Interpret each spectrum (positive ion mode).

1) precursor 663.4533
mz 57.071 intens 4
mz 383.140 intens 3
mz 439.203 intens 25 "C26H32O4P+"
mz 495.266 intens 100 "C30H40O4P+"
mz 496.270 intens 11
mz 521.457 intens 5
mz 522.459 intens 3
mz 551.328 intens 27 "C34H48O4P+"
mz 552.331 intens 4
Annotation: [M+H]+ of C42H63O4P, probably Tris(2,4-di-tert-butylphenyl)phosphate, CC(C)(C)c1ccc(OP(=O)(Oc2ccc(C(C)(C)C)cc2C(C)(C)C)Oc2ccc(C(C)(C)C)cc2C(C)(C)C)c(C(C)(C)C)c1. Likely class: Organic phosphoric acids and derivatives. Confidence 0.81. RT = 3983 s.
Candidates for C42H63O4P [M+H]+, with the chance of each: Tris(2,4-di-tert-butylphenyl)phosphate, CC(C)(C)c1ccc(OP(=O)(Oc2ccc(C(C)(C)C)cc2C(C)(C)C)Oc2ccc(C(C)(C)C)cc2C(C)(C)C)c(C(C)(C)C)c1 (0.81) | not listed (0.19)

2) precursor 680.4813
mz 59.049 intens 4
mz 90.976 intens 3
mz 439.205 intens 11 "C26H32O4P+"
mz 476.313 intens 4
mz 495.266 intens 100 "C30H40O4P+"
mz 496.269 intens 13
mz 551.328 intens 79 "C34H48O4P+"
mz 552.332 intens 11
mz 607.390 intens 23
mz 608.402 intens 4
Annotation: [M+NH4]+ of C42H63O4P; a weak lead is Tris(2,4-di-tert-butylphenyl)phosphate, CC(C)(C)c1ccc(OP(=O)(Oc2ccc(C(C)(C)C)cc2C(C)(C)C)Oc2ccc(C(C)(C)C)cc2C(C)(C)C)c(C(C)(C)C)c1 or something close to it. Confidence 0.65. RT = 3985 s.
Candidates for C42H63O4P [M+NH4]+, with the chance of each: Tris(2,4-di-tert-butylphenyl)phosphate, CC(C)(C)c1ccc(OP(=O)(Oc2ccc(C(C)(C)C)cc2C(C)(C)C)Oc2ccc(C(C)(C)C)cc2C(C)(C)C)c(C(C)(C)C)c1 (0.43) | tris(3,5-ditert-butylphenyl) phosphate, CC(C)(C)c1cc(OP(=O)(Oc2cc(C(C)(C)C)cc(C(C)(C)C)c2)Oc2cc(C(C)(C)C)cc(C(C)(C)C)c2)cc(C(C)(C)C)c1 (0.05) | not listed (0.52)

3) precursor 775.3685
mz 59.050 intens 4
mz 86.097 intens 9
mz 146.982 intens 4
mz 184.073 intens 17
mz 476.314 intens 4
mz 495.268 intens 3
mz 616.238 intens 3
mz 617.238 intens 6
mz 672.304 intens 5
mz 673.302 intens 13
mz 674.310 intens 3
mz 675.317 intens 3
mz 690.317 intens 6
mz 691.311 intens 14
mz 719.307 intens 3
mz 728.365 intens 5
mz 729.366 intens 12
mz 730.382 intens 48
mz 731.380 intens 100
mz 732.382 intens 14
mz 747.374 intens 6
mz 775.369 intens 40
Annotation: Losses from the precursor: CO2 to 731.380, CH2O2 to 729.366. Low-mass fragments fit 86.097 C5H12N+. No confident formula. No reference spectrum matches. RT = 3986 s

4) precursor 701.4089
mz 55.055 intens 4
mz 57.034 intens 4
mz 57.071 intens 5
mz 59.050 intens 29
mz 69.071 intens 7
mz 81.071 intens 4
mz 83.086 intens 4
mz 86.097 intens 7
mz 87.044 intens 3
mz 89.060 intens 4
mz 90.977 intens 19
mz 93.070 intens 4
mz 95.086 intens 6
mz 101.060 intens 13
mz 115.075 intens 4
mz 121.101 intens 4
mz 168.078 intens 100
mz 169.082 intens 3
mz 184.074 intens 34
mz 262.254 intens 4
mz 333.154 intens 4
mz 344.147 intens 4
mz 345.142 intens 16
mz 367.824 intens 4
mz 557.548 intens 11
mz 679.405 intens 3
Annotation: Low-mass fragments fit 101.060 C5H9O2+, 95.086 C7H11+, 86.097 C5H12N+, 69.071 C5H9+. No confident formula. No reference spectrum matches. RT = 3992 s

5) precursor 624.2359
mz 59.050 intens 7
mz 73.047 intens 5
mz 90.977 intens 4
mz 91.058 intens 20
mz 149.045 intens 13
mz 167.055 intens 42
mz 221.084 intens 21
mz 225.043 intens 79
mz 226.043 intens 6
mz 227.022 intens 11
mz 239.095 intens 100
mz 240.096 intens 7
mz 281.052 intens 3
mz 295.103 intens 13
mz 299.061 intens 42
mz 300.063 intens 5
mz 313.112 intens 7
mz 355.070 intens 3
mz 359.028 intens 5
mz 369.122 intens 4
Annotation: Likely siloxane background ion. Confidence 0.95. RT = 3993 s

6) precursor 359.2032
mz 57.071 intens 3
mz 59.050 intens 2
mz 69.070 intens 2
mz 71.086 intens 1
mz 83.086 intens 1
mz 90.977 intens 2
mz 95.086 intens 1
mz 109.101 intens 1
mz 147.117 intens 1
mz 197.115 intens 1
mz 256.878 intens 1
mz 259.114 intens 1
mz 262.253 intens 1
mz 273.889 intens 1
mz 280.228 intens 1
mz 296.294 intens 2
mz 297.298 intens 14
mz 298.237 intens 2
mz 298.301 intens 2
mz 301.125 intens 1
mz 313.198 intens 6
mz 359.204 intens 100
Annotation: Losses from the precursor: CH2O2 to 313.198. Low-mass fragments fit 109.101 C8H13+, 71.086 C5H11+, 69.070 C5H9+, 59.050 C3H7O+. No confident formula. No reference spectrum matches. RT = 3994 s

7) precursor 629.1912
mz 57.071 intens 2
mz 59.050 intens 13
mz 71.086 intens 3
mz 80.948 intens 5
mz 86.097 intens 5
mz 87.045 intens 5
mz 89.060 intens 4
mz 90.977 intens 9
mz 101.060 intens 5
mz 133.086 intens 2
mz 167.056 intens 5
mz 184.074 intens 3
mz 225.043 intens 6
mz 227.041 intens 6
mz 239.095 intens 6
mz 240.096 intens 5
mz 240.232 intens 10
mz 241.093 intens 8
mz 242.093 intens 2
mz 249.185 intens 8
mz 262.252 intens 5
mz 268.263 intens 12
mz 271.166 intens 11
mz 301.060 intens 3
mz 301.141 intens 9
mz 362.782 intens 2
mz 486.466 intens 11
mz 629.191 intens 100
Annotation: Low-mass fragments fit 133.086 C6H13O3+, 101.060 C5H9O2+, 89.060 C4H9O2+, 87.045 C4H7O2+, 86.097 C5H12N+, 71.086 C5H11+, 59.050 C3H7O+, 57.071 C4H9+. Often a marker: 133.086 (polyethylene glycol unit), 89.060 (polyethylene glycol unit); isomers are possible. No confident formula. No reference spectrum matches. RT = 3996 s

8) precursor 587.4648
mz 57.071 intens 5 "C4H9+"
mz 59.050 intens 9 "C3H7O+"
mz 69.071 intens 3 "C5H9+"
mz 71.086 intens 2 "C5H11+"
mz 80.948 intens 2
mz 81.070 intens 3 "C6H9+"
mz 83.086 intens 3 "C6H11+"
mz 85.101 intens 2 "C6H13+"
mz 86.097 intens 3
mz 87.044 intens 2 "C4H7O2+"
mz 89.060 intens 3
mz 90.977 intens 8
mz 95.086 intens 5 "C7H11+"
mz 97.102 intens 2 "C7H13+"
mz 104.108 intens 2
mz 107.086 intens 2 "C8H11+"
mz 109.102 intens 2 "C8H13+"
mz 121.102 intens 2 "C9H13+"
mz 277.215 intens 3 "C16H30NaO2+"
mz 278.985 intens 3
mz 293.179 intens 1
mz 301.142 intens 5
mz 311.258 intens 30 "C19H35O3+"
mz 312.263 intens 2
mz 333.239 intens 12
mz 459.171 intens 2
mz 556.028 intens 2
mz 587.463 intens 100 "C35H64NaO5+ precursor"
Annotation: Tentative composition C35H64NaO5+. RT = 3998 s

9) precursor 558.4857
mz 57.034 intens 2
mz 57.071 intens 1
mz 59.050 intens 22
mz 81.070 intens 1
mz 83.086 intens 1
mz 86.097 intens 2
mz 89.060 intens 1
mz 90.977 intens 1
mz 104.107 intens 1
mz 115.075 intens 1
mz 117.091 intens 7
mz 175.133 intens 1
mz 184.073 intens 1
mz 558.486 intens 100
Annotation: Low-mass fragments fit 117.091 C6H13O2+, 104.107 C5H14NO+, 86.097 C5H12N+, 57.034 C3H5O+. No confident formula. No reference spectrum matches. RT = 4004 s

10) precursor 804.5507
mz 59.050 intens 4
mz 67.055 intens 3
mz 69.070 intens 3
mz 71.074 intens 5
mz 81.070 intens 6 "C6H9+"
mz 83.086 intens 3
mz 86.097 intens 60 "C5H12N+"
mz 93.070 intens 5 "C7H9+"
mz 95.086 intens 8 "C7H11+"
mz 104.107 intens 4 "C5H14NO+"
mz 109.101 intens 3
mz 135.117 intens 3
mz 146.982 intens 100 "C2H5NaO4P+"
mz 177.164 intens 3
mz 181.026 intens 4
mz 184.073 intens 28
mz 239.090 intens 3
mz 339.289 intens 5 "C19H40NaO3+"
mz 463.219 intens 3
mz 476.315 intens 4
mz 504.345 intens 5
mz 599.503 intens 15 "C37H68NaO4+"
mz 621.484 intens 84
mz 622.488 intens 18
mz 745.474 intens 3
Annotation: Tentatively the lipid PC 36:4 (C44H80NO8P, [M+Na]+). Confidence 0.58. RT = 4005 s

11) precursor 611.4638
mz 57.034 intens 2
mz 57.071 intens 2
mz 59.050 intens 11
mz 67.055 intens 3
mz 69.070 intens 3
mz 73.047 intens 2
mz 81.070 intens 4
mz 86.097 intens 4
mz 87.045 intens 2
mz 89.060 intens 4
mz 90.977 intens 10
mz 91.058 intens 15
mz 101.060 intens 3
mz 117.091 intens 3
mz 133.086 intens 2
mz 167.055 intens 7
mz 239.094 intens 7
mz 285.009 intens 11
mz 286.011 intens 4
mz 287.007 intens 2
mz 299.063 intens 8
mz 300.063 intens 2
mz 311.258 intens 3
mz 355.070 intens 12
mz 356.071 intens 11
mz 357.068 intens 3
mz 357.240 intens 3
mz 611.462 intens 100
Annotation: Low-mass fragments fit 117.091 C6H13O2+, 101.060 C5H9O2+, 89.060 C4H9O2+, 87.045 C4H7O2+, 86.097 C5H12N+, 81.070 C6H9+, 69.070 C5H9+, 67.055 C5H7+, 59.050 C3H7O+, 57.034 C3H5O+. Often a marker: 89.060 (polyethylene glycol unit), 86.097 (leucine or isoleucine immonium); isomers are possible. No confident formula. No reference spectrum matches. RT = 4008 s

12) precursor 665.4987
mz 59.050 intens 7 "C3H7O+"
mz 90.977 intens 5
mz 95.086 intens 3
mz 130.003 intens 20
mz 148.013 intens 100 "C2H8NNaO3P+"
mz 192.942 intens 10
mz 309.153 intens 4
mz 311.258 intens 6
mz 327.162 intens 7
mz 495.263 intens 3
mz 496.271 intens 9
mz 497.272 intens 5
mz 540.475 intens 63 "C34H63NNaO2+"
mz 541.480 intens 9
mz 558.485 intens 83
mz 559.489 intens 11
Annotation: Ion C36H71N2NaO5P+, likely [M+Na]+ of C36H71N2O5P; structure open. Another ion of the same compound would help confirm this. Confidence 0.82. RT = 4008 s

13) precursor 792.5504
mz 86.097 intens 40 "C5H12N+"
mz 95.086 intens 4 "C7H11+"
mz 104.107 intens 3
mz 125.000 intens 4
mz 146.982 intens 54 "C2H5NaO4P+"
mz 181.026 intens 3
mz 184.073 intens 100
mz 327.289 intens 6
mz 476.313 intens 4
mz 478.325 intens 3
mz 502.329 intens 4
mz 504.345 intens 6
mz 587.503 intens 6
mz 609.484 intens 44
mz 610.488 intens 8
Annotation: Tentative composition C43H80NNaO8P+. Likely class: Glycerophospholipids. Confidence 0.58. RT = 4009 s

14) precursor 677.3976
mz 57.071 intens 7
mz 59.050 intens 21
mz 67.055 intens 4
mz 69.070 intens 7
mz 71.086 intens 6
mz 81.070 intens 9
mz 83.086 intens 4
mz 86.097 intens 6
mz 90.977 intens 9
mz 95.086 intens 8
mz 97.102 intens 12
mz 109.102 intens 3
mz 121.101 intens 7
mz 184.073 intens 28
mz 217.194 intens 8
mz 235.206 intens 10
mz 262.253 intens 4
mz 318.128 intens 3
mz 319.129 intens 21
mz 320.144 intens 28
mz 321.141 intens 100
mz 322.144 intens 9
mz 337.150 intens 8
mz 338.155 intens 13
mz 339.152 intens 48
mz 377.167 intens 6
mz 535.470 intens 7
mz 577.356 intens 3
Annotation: Low-mass fragments fit 121.101 C9H13+, 97.102 C7H13+, 95.086 C7H11+, 86.097 C5H12N+, 81.070 C6H9+, 71.086 C5H11+, 69.070 C5H9+, 59.050 C3H7O+, 57.071 C4H9+. No confident formula. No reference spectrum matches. RT = 4009 s

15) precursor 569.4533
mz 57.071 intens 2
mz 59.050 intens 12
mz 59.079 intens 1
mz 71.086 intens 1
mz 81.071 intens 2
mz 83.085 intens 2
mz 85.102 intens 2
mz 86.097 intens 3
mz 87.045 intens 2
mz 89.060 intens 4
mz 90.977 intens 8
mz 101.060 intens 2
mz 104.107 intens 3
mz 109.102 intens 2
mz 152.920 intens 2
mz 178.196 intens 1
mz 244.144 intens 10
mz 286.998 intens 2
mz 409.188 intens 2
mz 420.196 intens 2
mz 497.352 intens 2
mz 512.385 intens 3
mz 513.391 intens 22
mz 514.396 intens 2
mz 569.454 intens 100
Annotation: Losses from the precursor: C4H8 to 513.391. Low-mass fragments fit 109.102 C8H13+, 104.107 C5H14NO+, 101.060 C5H9O2+, 89.060 C4H9O2+, 87.045 C4H7O2+, 86.097 C5H12N+, 85.102 C6H13+, 83.085 C6H11+, 81.071 C6H9+, 71.086 C5H11+. Often a marker: 89.060 (polyethylene glycol unit); isomers are possible. No confident formula. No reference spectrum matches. RT = 4009 s

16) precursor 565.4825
mz 55.055 intens 10 "C4H7+"
mz 57.034 intens 8 "C3H5O+"
mz 57.071 intens 19 "C4H9+"
mz 67.055 intens 21 "C5H7+"
mz 69.071 intens 28 "C5H9+"
mz 71.086 intens 10 "C5H11+"
mz 81.070 intens 40 "C6H9+"
mz 83.086 intens 38 "C6H11+"
mz 93.070 intens 8 "C7H9+"
mz 95.086 intens 38 "C7H11+"
mz 97.102 intens 32 "C7H13+"
mz 107.086 intens 12 "C8H11+"
mz 109.101 intens 21 "C8H13+"
mz 111.081 intens 9 "C7H11O+"
mz 111.117 intens 12 "C8H15+"
mz 121.101 intens 32 "C9H13+"
mz 123.117 intens 21 "C9H15+"
mz 135.117 intens 31 "C10H15+"
mz 137.132 intens 15 "C10H17+"
mz 139.112 intens 8 "C9H15O+"
mz 149.132 intens 15 "C11H17+"
mz 163.148 intens 9 "C12H19+"
mz 219.210 intens 15
mz 237.221 intens 19 "C16H29O+"
mz 262.253 intens 14
mz 311.258 intens 100
mz 312.261 intens 8
mz 547.474 intens 10 "C35H63O4+ (loss of H2O)"
Annotation: Ion formula C35H65O5+; adduct and structure open. Confidence 0.97. RT = 4010 s

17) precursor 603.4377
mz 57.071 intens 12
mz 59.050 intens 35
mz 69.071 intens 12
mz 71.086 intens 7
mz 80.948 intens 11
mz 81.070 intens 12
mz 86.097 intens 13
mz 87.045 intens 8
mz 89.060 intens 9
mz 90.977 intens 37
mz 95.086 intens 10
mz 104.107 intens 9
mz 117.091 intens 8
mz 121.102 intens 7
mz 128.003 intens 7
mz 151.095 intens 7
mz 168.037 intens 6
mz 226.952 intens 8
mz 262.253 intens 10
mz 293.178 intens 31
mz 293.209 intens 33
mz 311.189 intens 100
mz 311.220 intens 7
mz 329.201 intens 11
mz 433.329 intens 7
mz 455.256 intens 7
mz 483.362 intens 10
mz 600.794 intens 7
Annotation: Low-mass fragments fit 121.102 C9H13+, 117.091 C6H13O2+, 104.107 C5H14NO+, 95.086 C7H11+, 89.060 C4H9O2+, 87.045 C4H7O2+, 86.097 C5H12N+, 81.070 C6H9+, 59.050 C3H7O+. No confident formula. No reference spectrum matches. RT = 4013 s

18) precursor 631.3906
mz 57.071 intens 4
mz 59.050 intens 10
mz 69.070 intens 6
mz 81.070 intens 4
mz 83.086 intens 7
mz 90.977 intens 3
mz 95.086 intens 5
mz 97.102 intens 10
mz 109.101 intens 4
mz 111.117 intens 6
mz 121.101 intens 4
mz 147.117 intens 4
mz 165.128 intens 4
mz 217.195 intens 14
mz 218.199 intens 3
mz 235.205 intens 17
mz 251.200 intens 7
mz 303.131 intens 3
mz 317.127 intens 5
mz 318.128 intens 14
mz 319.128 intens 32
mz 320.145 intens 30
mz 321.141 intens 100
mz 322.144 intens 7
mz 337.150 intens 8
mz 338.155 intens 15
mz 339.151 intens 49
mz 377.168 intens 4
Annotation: Low-mass fragments fit 111.117 C8H15+, 97.102 C7H13+, 83.086 C6H11+, 69.070 C5H9+. No confident formula. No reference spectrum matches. RT = 4017 s

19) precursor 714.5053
mz 57.034 intens 8 "C3H5O+"
mz 57.071 intens 31 "C4H9+"
mz 59.050 intens 26 "C3H7O+"
mz 67.055 intens 17 "C5H7+"
mz 69.070 intens 10 "C5H9+"
mz 71.086 intens 25 "C5H11+"
mz 79.055 intens 11 "C6H7+"
mz 81.070 intens 24 "C6H9+"
mz 83.086 intens 18 "C6H11+"
mz 85.102 intens 17 "C6H13+"
mz 86.097 intens 17 "C5H12N+"
mz 90.977 intens 8
mz 93.070 intens 23 "C7H9+"
mz 95.086 intens 36 "C7H11+"
mz 97.102 intens 8 "C7H13+"
mz 107.086 intens 15 "C8H11+"
mz 109.101 intens 20 "C8H13+"
mz 121.101 intens 16 "C9H13+"
mz 123.117 intens 8 "C9H15+"
mz 135.117 intens 8 "C10H15+"
mz 146.982 intens 7
mz 168.078 intens 26 "C5H15NO3P+"
mz 177.164 intens 16 "C13H21+"
mz 184.073 intens 30 "C5H15NO4P+"
mz 239.237 intens 10 "C16H31O+"
mz 313.273 intens 100
mz 314.277 intens 7
mz 573.488 intens 35 "C37H65O4+"
Annotation: Ion formula C39H73NO8P+; adduct and structure open. Likely class: Glycerophospholipids. Confidence 0.99. RT = 4018 s

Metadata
Organism: Bathymodiolus puteoserpentis
Mass spectrometer: Q Exactive
Preparation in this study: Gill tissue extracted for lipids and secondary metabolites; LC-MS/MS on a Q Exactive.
Material: gill tissue
Dataset: Bathymodiolus comp
Tags: metabolomics
